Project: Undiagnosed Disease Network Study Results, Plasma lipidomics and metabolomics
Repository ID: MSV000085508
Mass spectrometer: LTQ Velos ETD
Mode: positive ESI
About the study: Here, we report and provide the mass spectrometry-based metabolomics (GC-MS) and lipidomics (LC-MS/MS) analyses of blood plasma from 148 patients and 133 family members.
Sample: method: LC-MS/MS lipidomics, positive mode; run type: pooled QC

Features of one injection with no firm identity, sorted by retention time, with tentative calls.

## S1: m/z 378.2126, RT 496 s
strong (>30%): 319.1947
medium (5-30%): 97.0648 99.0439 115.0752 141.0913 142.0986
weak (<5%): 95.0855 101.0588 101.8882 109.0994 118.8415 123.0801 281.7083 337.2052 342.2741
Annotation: Ion formula probably C17H32NO8+. A better scan would help confirm this. Some main peaks are unassigned, so the spectrum may be mixed.

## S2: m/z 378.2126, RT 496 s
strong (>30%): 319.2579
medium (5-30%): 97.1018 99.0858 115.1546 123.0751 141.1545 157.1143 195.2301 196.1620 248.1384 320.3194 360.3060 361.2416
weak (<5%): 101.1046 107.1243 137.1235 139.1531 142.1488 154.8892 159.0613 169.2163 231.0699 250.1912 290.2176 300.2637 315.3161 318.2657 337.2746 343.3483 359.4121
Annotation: Ion formula probably C17H32NO8+. A better scan would help confirm this. Some main peaks are unassigned, so the spectrum may be mixed.

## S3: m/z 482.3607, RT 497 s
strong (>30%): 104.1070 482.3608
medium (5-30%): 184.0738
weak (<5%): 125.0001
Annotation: Likely the lipid LPC O-16:0 (C24H52NO6P, [M+H]+).
Annotated peaks: 482.3608 precursor | 184.0738 C5H15NO4P+ | 125.0001 C2H6O4P+ | 104.1070 C5H14NO+

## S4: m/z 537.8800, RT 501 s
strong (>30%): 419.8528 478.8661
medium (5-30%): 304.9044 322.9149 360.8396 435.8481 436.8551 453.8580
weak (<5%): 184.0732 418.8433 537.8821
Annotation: Likely inorganic or metal-containing ion.

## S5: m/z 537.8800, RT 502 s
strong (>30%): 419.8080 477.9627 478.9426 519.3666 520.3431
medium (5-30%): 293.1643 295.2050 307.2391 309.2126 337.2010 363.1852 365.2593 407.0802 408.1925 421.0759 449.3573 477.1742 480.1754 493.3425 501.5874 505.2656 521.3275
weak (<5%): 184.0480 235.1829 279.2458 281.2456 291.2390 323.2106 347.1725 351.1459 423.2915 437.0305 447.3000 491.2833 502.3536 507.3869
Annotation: Likely inorganic or metal-containing ion. A better scan would help confirm this.

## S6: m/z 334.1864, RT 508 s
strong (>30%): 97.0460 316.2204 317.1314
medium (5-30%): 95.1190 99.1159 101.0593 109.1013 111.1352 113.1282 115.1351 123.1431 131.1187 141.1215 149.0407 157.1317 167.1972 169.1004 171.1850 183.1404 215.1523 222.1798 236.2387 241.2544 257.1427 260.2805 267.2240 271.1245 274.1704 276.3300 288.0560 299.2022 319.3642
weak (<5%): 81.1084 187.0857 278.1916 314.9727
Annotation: Ion formula probably C15H28NO7+. The call may need more than this one scan.

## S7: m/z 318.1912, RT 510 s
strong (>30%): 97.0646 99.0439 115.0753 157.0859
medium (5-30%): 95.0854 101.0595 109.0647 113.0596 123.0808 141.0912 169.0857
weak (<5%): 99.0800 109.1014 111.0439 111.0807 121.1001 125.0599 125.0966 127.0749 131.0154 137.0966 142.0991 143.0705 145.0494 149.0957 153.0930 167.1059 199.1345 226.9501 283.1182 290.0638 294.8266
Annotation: C15H28NO6+; most likely C15H24O6 as [M+NH4]+. No structure assigned.
Annotated peaks: 169.0857 C9H13O3+ (loss of C6H15NO3) | 157.0859 C8H13O3+ (loss of C7H15NO3) | 145.0494 C6H9O4+ (loss of C9H19NO2) | 143.0705 C7H11O3+ (loss of C8H17NO3) | 141.0912 C8H13O2+ (loss of C7H15NO4) | 123.0808 C8H11O+ (loss of C7H17NO5) | 115.0753 C6H11O2+ | 113.0596 C6H9O2+ | 111.0807 C7H11O+ | 109.0647 C7H9O+ | 101.0595 C5H9O2+ | 99.0439 C5H7O2+ | 97.0646 C6H9O+ | 95.0854 C7H11+
Ranked candidates for C15H24O6 [M+NH4]+: CC=COC1C(C2COC(C)(C)O2)OC2OC(C)(C)OC21 (11%) | other (89%)

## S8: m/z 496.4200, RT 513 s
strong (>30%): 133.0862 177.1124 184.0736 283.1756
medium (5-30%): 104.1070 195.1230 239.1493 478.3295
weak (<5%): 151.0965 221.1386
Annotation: Small ions: 133.0862 C6H13O3+, 104.1070 C5H14NO+. Commonly read as 133.0862 (polyethylene glycol unit), 104.1070 (choline), though other structures fit.

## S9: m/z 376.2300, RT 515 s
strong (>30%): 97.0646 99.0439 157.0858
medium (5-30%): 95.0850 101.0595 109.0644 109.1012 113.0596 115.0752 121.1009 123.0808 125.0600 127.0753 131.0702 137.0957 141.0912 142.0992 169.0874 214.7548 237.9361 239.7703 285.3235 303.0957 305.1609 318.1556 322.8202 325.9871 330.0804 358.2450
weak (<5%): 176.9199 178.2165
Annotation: Ranked ion formulas (unconfirmed): C16H35NNaO7+ (score 0.71, explains 87%). Top candidate: [M+Na]+ of C16H35NO7. If C16H35NNaO7+: fragments: 157.0858 C8H13O3+, 141.0912 C8H13O2+, 137.0957 C9H13O+, 131.0702 C6H11O3+, 127.0753 C7H11O2+, 125.0600 C7H9O2+, 123.0808 C8H11O+, 121.1009 C9H13+, 115.0752 C6H11O2+, 113.0596 C6H9O2+, 109.1012 C8H13+, 109.0644 C7H9O+, 101.0595 C5H9O2+, 99.0439 C5H7O2+, 97.0646 C6H9O+, 95.0850 C7H11+.

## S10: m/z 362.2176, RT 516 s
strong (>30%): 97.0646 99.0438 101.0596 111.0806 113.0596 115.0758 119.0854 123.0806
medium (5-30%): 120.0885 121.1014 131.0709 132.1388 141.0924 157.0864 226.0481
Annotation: C17H32NO7+; most likely C17H28O7 as [M+NH4]+. No structure assigned.
Annotated peaks: 157.0864 C8H13O3+ | 131.0709 C6H11O3+ | 123.0806 C8H11O+ | 121.1014 C9H13+ | 119.0854 C9H11+ | 115.0758 C6H11O2+ | 113.0596 C6H9O2+ | 111.0806 C7H11O+ | 101.0596 C5H9O2+ | 99.0438 C5H7O2+ | 97.0646 C6H9O+

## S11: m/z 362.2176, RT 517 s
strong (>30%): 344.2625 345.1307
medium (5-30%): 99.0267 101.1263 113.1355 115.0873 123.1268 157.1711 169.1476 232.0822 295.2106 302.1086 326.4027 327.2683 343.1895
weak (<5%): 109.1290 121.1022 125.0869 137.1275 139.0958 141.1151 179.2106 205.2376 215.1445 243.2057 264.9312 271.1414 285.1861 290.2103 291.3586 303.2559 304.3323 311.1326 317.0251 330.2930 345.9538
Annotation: The ion is C17H32NO7+. A better scan would help confirm this.

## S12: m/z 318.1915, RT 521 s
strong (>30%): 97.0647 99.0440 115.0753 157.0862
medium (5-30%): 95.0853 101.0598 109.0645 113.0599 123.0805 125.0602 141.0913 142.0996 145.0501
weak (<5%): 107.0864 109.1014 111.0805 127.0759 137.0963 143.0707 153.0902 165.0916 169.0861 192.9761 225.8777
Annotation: C15H28NO6+; most likely C15H24O6 as [M+NH4]+. No structure assigned.
Annotated peaks: 169.0861 C9H13O3+ (loss of C6H15NO3) | 157.0862 C8H13O3+ (loss of C7H15NO3) | 145.0501 C6H9O4+ (loss of C9H19NO2) | 141.0913 C8H13O2+ (loss of C7H15NO4) | 137.0963 C9H13O+ (loss of C6H15NO5) | 127.0759 C7H11O2+ (loss of C8H17NO4) | 125.0602 C7H9O2+ (loss of C8H19NO4) | 123.0805 C8H11O+ (loss of C7H17NO5) | 115.0753 C6H11O2+ | 113.0599 C6H9O2+ | 111.0805 C7H11O+ | 109.1014 C8H13+ | 109.0645 C7H9O+ | 101.0598 C5H9O2+ | 99.0440 C5H7O2+ | 97.0647 C6H9O+ | 95.0853 C7H11+
Ranked candidates for C15H24O6 [M+NH4]+: CC=COC1C(C2COC(C)(C)O2)OC2OC(C)(C)OC21 (11%) | other (89%)

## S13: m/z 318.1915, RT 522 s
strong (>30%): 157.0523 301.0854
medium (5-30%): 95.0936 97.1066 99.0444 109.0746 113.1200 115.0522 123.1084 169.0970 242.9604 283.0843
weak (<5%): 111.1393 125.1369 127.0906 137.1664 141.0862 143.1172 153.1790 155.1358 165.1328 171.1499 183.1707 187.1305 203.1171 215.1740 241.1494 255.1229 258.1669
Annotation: The ion is C15H28NO6+. A better scan would help confirm this. Some main peaks are unassigned, so the spectrum may be mixed.

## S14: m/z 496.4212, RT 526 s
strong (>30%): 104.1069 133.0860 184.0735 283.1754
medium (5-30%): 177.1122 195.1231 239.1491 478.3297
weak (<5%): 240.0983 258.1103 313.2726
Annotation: Small ions: 133.0860 C6H13O3+, 104.1069 C5H14NO+. Commonly read as 133.0860 (polyethylene glycol unit), 104.1069 (choline), though other structures fit.

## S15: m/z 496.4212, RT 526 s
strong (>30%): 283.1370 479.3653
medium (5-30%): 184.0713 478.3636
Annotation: The ion is C26H58NO7+. A better scan would help confirm this. Some main peaks are unassigned, so the spectrum may be mixed.

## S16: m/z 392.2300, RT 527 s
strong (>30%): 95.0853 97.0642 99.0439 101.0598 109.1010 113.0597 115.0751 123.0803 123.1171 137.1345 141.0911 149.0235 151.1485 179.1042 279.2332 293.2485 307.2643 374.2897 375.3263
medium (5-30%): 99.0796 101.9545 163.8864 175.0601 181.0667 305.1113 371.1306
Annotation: Small ions: 151.1485 C11H19+, 141.0911 C8H13O2+, 123.1171 C9H15+, 123.0803 C8H11O+, 115.0751 C6H11O2+, 113.0597 C6H9O2+, 109.1010 C8H13+, 101.0598 C5H9O2+, 99.0439 C5H7O2+, 95.0853 C7H11+.
